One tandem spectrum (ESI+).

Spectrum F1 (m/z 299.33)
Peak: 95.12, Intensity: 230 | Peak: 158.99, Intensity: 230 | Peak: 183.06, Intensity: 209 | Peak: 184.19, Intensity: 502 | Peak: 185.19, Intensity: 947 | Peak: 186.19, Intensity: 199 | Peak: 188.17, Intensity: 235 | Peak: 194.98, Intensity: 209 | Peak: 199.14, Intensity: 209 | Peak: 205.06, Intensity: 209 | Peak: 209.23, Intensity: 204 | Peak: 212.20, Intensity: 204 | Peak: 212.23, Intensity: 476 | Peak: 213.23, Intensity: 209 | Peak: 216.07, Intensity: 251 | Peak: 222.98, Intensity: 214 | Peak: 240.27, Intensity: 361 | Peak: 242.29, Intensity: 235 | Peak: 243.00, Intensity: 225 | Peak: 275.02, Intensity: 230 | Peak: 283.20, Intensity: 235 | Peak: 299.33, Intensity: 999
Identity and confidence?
Best ion formula, uncertain: C20H43O+. RT = 273 s

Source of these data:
Organisms in the study include: Acropora, Porites
Acquired on: maXis
Study design: Coral holobionts on remote reef islands were sampled along transects across the interface with competing algae or other corals. Samples A to E run from coral, through the interaction zone, into the competitor. The study tests how self versus non-self interactions change the coral metabolome.
Sample: setting: Vostok island; method: maXis qTOF positive mode; transect sample: B; material: coral or algae tissue disc; extract: 70% methanol
Study: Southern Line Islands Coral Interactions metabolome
